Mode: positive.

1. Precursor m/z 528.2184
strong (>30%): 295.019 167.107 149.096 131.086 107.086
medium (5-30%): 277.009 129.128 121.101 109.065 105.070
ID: Low-mass fragments fit 167.107 C10H15O2+, 149.096 C10H13O+, 131.086 C10H11+, 129.128 C8H17O+, 121.101 C9H13+, 109.065 C7H9O+, 107.086 C8H11+, 105.070 C8H9+. Tentative formulas, best first: C23H34N3O11+, score 0.35. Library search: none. It comes off at 681 s.

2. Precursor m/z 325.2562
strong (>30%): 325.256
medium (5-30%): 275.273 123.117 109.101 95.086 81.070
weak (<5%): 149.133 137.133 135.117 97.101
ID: Best ion formula, uncertain: C20H37OS+. Confidence 0.53. It comes off at 681 s.
Annotated peaks: m/z 81.070 C6H9+; m/z 95.086 C7H11+; m/z 97.101 C7H13+; m/z 109.101 C8H13+; m/z 123.117 C9H15+; m/z 135.117 C10H15+; m/z 137.133 C10H17+; m/z 149.133 C11H17+; m/z 275.273 C20H35+ (H2OS lost); m/z 325.256 C20H37OS+ (precursor)

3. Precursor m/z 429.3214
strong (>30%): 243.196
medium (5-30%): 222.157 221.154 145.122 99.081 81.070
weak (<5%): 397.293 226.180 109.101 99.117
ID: Likely formula C24H44O6 ([M+H]+, ion C24H45O6+). Confidence 0.84. It comes off at 683 s.
Annotated peaks: m/z 81.070 C6H9+; m/z 99.081 C6H11O+; m/z 99.117 C7H15+; m/z 145.122 C8H17O2+; m/z 221.154 C14H21O2+; m/z 243.196 C14H27O3+

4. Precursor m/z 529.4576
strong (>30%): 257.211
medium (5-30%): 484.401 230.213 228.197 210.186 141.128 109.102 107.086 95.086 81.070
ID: Neutral losses: C2H7N to 484.401. Low-mass fragments fit 141.128 C9H17O+, 107.086 C8H11+, 95.086 C7H11+. Tentative formulas, best first: C30H61N2O5+, score 0.41. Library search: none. It comes off at 684 s.

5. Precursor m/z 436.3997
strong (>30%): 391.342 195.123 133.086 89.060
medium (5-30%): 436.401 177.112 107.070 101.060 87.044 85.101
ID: Likely formula C24H50O5 ([M+NH4]+, ion C24H54NO5+). Confidence 0.80. It comes off at 687 s.
Structure candidates for C24H50O5 [M+NH4]+, most likely first: 2-[2-[2-(2-hexadecoxyethoxy)ethoxy]ethoxy]ethanol, CCCCCCCCCCCCCCCCOCCOCCOCCOCCO, p=0.50; none of these, p=0.50
Annotated peaks: m/z 85.101 C6H13+; m/z 87.044 C4H7O2+; m/z 101.060 C5H9O2+; m/z 107.070 C4H11O3+; m/z 195.123 C8H19O5+; m/z 391.342 C22H47O5+ (C2H7N lost); m/z 436.401 C24H54NO5+ (precursor)

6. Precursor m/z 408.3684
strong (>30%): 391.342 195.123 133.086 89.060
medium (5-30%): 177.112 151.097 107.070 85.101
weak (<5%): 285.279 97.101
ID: Tentatively 2-[2-[2-(2-tetradecoxyethoxy)ethoxy]ethoxy]ethanol, CCCCCCCCCCCCCCOCCOCCOCCOCCO or a related isomer (C22H46O5, [M+NH4]+). Likely class: Organooxygen compounds. Confidence 0.69. It comes off at 687 s.
Structure candidates for C22H46O5 [M+NH4]+, most likely first: 2-[2-[2-(2-tetradecoxyethoxy)ethoxy]ethoxy]ethanol, CCCCCCCCCCCCCCOCCOCCOCCOCCO, p=0.69; none of these, p=0.31
Annotated peaks: m/z 85.101 C6H13+; m/z 107.070 C4H11O3+; m/z 151.097 C6H15O4+; m/z 195.123 C8H19O5+; m/z 391.342 C22H47O5+ (NH3 lost)

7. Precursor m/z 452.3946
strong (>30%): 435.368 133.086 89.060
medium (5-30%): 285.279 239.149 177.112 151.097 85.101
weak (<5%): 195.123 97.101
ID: Likely CCCCCCCCCCCCCCOCCOCCOCCOCCOCCO or a close isomer (C24H50O6, [M+NH4]+). Confidence 0.73. It comes off at 687 s.
Structure candidates for C24H50O6 [M+NH4]+, most likely first: CCCCCCCCCCCCCCOCCOCCOCCOCCOCCO, p=0.73; none of these, p=0.27
Annotated peaks: m/z 85.101 C6H13+; m/z 97.101 C7H13+; m/z 151.097 C6H15O4+; m/z 195.123 C8H19O5+; m/z 239.149 C10H23O6+; m/z 435.368 C24H51O6+ (NH3 lost)

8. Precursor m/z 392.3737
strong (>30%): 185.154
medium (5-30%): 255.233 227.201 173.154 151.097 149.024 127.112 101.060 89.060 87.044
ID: Tentatively 2-[2-(2-hexadecoxyethoxy)ethoxy]ethanol, CCCCCCCCCCCCCCCCOCCOCCOCCO or a related isomer (C22H46O4, [M+NH4]+). A better scan would help confirm this. Confidence 0.67. It comes off at 689 s.
Structure candidates for C22H46O4 [M+NH4]+, most likely first: 2-[2-(2-hexadecoxyethoxy)ethoxy]ethanol, CCCCCCCCCCCCCCCCOCCOCCOCCO, p=0.67; none of these, p=0.33
Annotated peaks: m/z 87.044 C4H7O2+; m/z 101.060 C5H9O2+; m/z 127.112 C8H15O+; m/z 151.097 C6H15O4+; m/z 173.154 C10H21O2+; m/z 185.154 C11H21O2+

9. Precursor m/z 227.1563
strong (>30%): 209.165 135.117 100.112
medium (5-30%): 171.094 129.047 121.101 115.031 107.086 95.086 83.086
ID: Neutral losses: C4H8 to 171.094. Low-mass fragments fit 135.117 C10H15+, 121.101 C9H13+, 107.086 C8H11+, 100.112 C6H14N+, 95.086 C7H11+, 83.086 C6H11+. No formula scored well. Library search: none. It comes off at 691 s.

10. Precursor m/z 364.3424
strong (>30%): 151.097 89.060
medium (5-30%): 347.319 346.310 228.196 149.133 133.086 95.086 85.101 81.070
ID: Best ion formula, uncertain: C20H46NO4+. Confidence 0.72. It comes off at 692 s.
Structure candidates for C20H42O4 [M+NH4]+, most likely first: 2-[2-(2-tetradecoxyethoxy)ethoxy]ethanol, CCCCCCCCCCCCCCOCCOCCOCCO, p=0.25; 2-[2-(2-tetradecan-2-yloxyethoxy)ethoxy]ethanol, CCCCCCCCCCCCC(C)OCCOCCOCCO, p=0.06; none of these, p=0.69
Annotated peaks: m/z 81.070 C6H9+; m/z 85.101 C6H13+; m/z 95.086 C7H11+; m/z 149.133 C11H17+; m/z 151.097 C6H15O4+

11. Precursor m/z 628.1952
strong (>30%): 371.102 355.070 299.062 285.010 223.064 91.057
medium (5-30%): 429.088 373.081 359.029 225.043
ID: Reads as siloxane background ion. Confidence 0.95. It comes off at 699 s.

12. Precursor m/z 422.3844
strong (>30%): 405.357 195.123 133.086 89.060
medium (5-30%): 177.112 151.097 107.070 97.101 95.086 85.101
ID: Tentatively 2-[2-[2-(2-pentadecoxyethoxy)ethoxy]ethoxy]ethanol, CCCCCCCCCCCCCCCOCCOCCOCCOCCO or a related isomer (C23H48O5, [M+NH4]+). Confidence 0.55. It comes off at 703 s.
Structure candidates for C23H48O5 [M+NH4]+, most likely first: 2-[2-[2-(2-pentadecoxyethoxy)ethoxy]ethoxy]ethanol, CCCCCCCCCCCCCCCOCCOCCOCCOCCO, p=0.55; none of these, p=0.45
Annotated peaks: m/z 85.101 C6H13+; m/z 95.086 C7H11+; m/z 97.101 C7H13+; m/z 107.070 C4H11O3+; m/z 151.097 C6H15O4+; m/z 195.123 C8H19O5+; m/z 405.357 C23H49O5+ (NH3 lost)

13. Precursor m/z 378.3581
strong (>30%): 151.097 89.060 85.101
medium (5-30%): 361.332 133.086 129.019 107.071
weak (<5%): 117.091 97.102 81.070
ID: Tentatively 2-[2-(2-pentadecoxyethoxy)ethoxy]ethanol, CCCCCCCCCCCCCCCOCCOCCOCCO or a related isomer (C21H44O4, [M+NH4]+). Confidence 0.65. It comes off at 704 s.
Structure candidates for C21H44O4 [M+NH4]+, most likely first: 2-[2-(2-pentadecoxyethoxy)ethoxy]ethanol, CCCCCCCCCCCCCCCOCCOCCOCCO, p=0.65; none of these, p=0.35
Annotated peaks: m/z 81.070 C6H9+; m/z 85.101 C6H13+; m/z 97.102 C7H13+; m/z 107.071 C4H11O3+; m/z 117.091 C6H13O2+; m/z 151.097 C6H15O4+; m/z 361.332 C21H45O4+ (NH3 lost)

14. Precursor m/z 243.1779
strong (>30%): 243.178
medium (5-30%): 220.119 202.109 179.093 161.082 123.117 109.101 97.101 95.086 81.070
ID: Likely formula C14H26OS ([M+H]+, ion C14H27OS+). A better scan would help confirm this. Confidence 0.73. It comes off at 709 s.
Annotated peaks: m/z 81.070 C6H9+; m/z 95.086 C7H11+; m/z 97.101 C7H13+; m/z 109.101 C8H13+; m/z 123.117 C9H15+; m/z 243.178 C14H27OS+ (precursor)

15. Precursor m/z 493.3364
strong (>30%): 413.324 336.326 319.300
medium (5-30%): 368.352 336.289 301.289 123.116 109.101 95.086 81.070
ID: Low-mass fragments fit 123.116 C9H15+, 109.101 C8H13+, 95.086 C7H11+, 81.070 C6H9+. No formula scored well. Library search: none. It comes off at 711 s.

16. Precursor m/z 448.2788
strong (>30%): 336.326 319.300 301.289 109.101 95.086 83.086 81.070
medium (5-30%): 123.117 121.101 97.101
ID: Low-mass fragments fit 123.117 C9H15+, 121.101 C9H13+, 109.101 C8H13+, 97.101 C7H13+, 95.086 C7H11+, 83.086 C6H11+, 81.070 C6H9+. No formula scored well. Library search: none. It comes off at 713 s.

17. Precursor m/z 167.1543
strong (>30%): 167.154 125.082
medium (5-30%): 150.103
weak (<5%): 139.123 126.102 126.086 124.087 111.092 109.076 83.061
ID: No formula scored well. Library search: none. It comes off at 714 s.

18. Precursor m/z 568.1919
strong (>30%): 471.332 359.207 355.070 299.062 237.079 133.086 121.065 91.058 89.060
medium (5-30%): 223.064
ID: Reads as siloxane background ion. A better scan would help confirm this. Confidence 0.93. It comes off at 715 s.

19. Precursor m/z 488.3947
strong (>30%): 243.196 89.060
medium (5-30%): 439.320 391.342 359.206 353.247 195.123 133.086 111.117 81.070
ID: Likely formula C27H50O6 ([M+NH4]+, ion C27H54NO6+). A better scan would help confirm this. Confidence 0.89. It comes off at 716 s.
Annotated peaks: m/z 81.070 C6H9+; m/z 111.117 C8H15+; m/z 195.123 C8H19O5+; m/z 243.196 C14H27O3+; m/z 391.342 C22H47O5+ (C5H7NO lost)

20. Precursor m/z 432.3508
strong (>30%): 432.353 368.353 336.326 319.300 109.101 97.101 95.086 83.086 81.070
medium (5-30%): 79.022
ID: Best ion formula, uncertain: C24H50NO3S+. Confidence 0.76. It comes off at 716 s.
Annotated peaks: m/z 79.022 C2H7OS+; m/z 81.070 C6H9+; m/z 83.086 C6H11+; m/z 95.086 C7H11+; m/z 97.101 C7H13+; m/z 109.101 C8H13+; m/z 319.300 C22H39O+; m/z 336.326 C22H42NO+ (C2H8O2S lost); m/z 368.353 C23H46NO2+ (CH4OS lost); m/z 432.353 C24H50NO3S+ (precursor)

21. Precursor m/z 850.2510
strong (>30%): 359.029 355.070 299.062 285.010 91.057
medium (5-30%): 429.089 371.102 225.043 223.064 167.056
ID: Reads as siloxane background ion. Confidence 0.95. It comes off at 717 s.

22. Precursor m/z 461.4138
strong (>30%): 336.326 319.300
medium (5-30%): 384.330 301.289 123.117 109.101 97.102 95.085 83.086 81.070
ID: Low-mass fragments fit 123.117 C9H15+, 109.101 C8H13+, 97.102 C7H13+, 95.085 C7H11+, 83.086 C6H11+, 81.070 C6H9+. No formula scored well. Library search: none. It comes off at 718 s.

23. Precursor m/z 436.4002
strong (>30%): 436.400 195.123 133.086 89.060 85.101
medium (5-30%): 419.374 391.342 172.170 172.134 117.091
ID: Tentatively 2-[2-[2-(2-hexadecoxyethoxy)ethoxy]ethoxy]ethanol, CCCCCCCCCCCCCCCCOCCOCCOCCOCCO or a related isomer (C24H50O5, [M+NH4]+). Confidence 0.70. It comes off at 719 s.
Structure candidates for C24H50O5 [M+NH4]+, most likely first: 2-[2-[2-(2-hexadecoxyethoxy)ethoxy]ethoxy]ethanol, CCCCCCCCCCCCCCCCOCCOCCOCCOCCO, p=0.70; none of these, p=0.30
Annotated peaks: m/z 85.101 C6H13+; m/z 117.091 C6H13O2+; m/z 172.134 C9H18NO2+; m/z 172.170 C10H22NO+; m/z 195.123 C8H19O5+; m/z 391.342 C22H47O5+ (C2H7N lost); m/z 419.374 C24H51O5+ (NH3 lost); m/z 436.400 C24H54NO5+ (precursor)

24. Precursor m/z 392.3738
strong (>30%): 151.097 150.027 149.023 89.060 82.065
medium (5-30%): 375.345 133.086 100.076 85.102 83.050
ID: Best ion formula, uncertain: C22H50NO4+. Confidence 0.88. It comes off at 723 s.
Annotated peaks: m/z 83.050 C5H7O+; m/z 85.102 C6H13+; m/z 151.097 C6H15O4+

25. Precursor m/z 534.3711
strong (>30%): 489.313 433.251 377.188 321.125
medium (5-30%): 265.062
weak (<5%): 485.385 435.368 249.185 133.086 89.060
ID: Neutral losses: C2H7N to 489.313. Tentative formulas, best first: C31H53NO4P+, score 0.71. If right, neutral C31H52NO4P, [M+H]+. Assuming C31H53NO4P+: assigned ions: 489.313 C29H46O4P+, 433.251 C25H38O4P+, 377.188 C21H30O4P+, 321.125 C17H22O4P+, 265.062 C13H14O4P+. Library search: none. It comes off at 725 s.

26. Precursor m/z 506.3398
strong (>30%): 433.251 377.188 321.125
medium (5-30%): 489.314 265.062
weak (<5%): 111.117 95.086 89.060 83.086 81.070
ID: Tentatively bis(2,4-ditert-butylphenyl) methyl phosphate, COP(=O)(Oc1ccc(C(C)(C)C)cc1C(C)(C)C)Oc1ccc(C(C)(C)C)cc1C(C)(C)C (C29H45O4P, [M+NH4]+). Confidence 0.64. It comes off at 725 s.
Structure candidates for C29H45O4P [M+NH4]+, most likely first: bis(2,4-ditert-butylphenyl) methyl phosphate, COP(=O)(Oc1ccc(C(C)(C)C)cc1C(C)(C)C)Oc1ccc(C(C)(C)C)cc1C(C)(C)C, p=0.64; none of these, p=0.36
Annotated peaks: m/z 265.062 C13H14O4P+; m/z 321.125 C17H22O4P+; m/z 377.188 C21H30O4P+; m/z 433.251 C25H38O4P+ (C4H11N lost); m/z 489.314 C29H46O4P+ (NH3 lost)

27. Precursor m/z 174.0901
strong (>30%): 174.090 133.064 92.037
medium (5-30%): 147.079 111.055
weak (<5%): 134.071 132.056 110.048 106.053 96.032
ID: Neutral losses: HCN to 147.079. Low-mass fragments fit 134.071 C7H8N3+, 132.056 C7H6N3+. No formula scored well. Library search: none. It comes off at 725 s.

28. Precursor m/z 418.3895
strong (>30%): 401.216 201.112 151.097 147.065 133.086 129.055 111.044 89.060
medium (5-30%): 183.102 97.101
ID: Likely formula C24H48O4 ([M+NH4]+, ion C24H52NO4+). Likely class: Organooxygen compounds. Confidence 0.89. It comes off at 725 s.
Structure candidates for C24H48O4 [M+NH4]+, most likely first: 2-[2-[2-[(Z)-octadec-9-enoxy]ethoxy]ethoxy]ethanol, CCCCCCCCC=CCCCCCCCCOCCOCCOCCO, p=0.30; none of these, p=0.70
Annotated peaks: m/z 97.101 C7H13+; m/z 111.044 C6H7O2+; m/z 129.055 C6H9O3+; m/z 147.065 C6H11O4+; m/z 151.097 C6H15O4+

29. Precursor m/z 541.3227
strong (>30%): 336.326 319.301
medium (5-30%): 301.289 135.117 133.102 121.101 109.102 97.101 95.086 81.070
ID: Low-mass fragments fit 135.117 C10H15+, 121.101 C9H13+, 109.102 C8H13+, 97.101 C7H13+, 95.086 C7H11+, 81.070 C6H9+. No formula scored well. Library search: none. It comes off at 727 s.

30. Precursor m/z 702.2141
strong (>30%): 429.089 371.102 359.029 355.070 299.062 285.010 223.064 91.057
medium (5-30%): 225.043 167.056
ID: Reads as siloxane background ion. Confidence 0.95. It comes off at 728 s.

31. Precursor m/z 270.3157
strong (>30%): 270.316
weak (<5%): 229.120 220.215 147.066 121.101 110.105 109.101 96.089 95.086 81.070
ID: Best ion formula, uncertain: C18H40N+. A better scan would help confirm this. It comes off at 732 s.

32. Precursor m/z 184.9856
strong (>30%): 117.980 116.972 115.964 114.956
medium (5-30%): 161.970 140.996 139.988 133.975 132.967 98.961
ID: Reads as inorganic or metal-containing ion. Confidence 0.80. It comes off at 733 s.

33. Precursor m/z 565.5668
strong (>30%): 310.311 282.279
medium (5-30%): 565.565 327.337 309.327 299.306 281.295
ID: Likely N-[2-(hexadecanoylamino)ethyl]octadecanamide, CCCCCCCCCCCCCCCCCC(=O)NCCNC(=O)CCCCCCCCCCCCCCC or a close isomer (C36H72N2O2, [M+H]+). Confidence 0.73. It comes off at 735 s.
Structure candidates for C36H72N2O2 [M+H]+, most likely first: N-[2-(hexadecanoylamino)ethyl]octadecanamide, CCCCCCCCCCCCCCCCCC(=O)NCCNC(=O)CCCCCCCCCCCCCCC, p=0.73; none of these, p=0.27
Annotated peaks: m/z 281.295 C18H37N2+; m/z 282.279 C18H36NO+; m/z 299.306 C18H39N2O+; m/z 309.327 C20H41N2+; m/z 310.311 C20H40NO+; m/z 327.337 C20H43N2O+; m/z 565.565 C36H73N2O2+ (precursor)

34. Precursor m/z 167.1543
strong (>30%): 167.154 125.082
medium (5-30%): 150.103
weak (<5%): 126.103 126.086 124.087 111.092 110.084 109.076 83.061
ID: No formula scored well. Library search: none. It comes off at 737 s.

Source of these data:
Source given for the study: environmental samples
Acquired on: Q Exactive
Preparation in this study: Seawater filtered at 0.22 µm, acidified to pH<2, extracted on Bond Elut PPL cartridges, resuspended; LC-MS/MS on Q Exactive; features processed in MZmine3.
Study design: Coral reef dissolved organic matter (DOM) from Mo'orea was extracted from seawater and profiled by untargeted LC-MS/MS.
Material: seawater DOM (PPL extract)
Method: Q Exactive LC-MS/MS, PPL extract
Setting: coral reef, Mo'orea
Title: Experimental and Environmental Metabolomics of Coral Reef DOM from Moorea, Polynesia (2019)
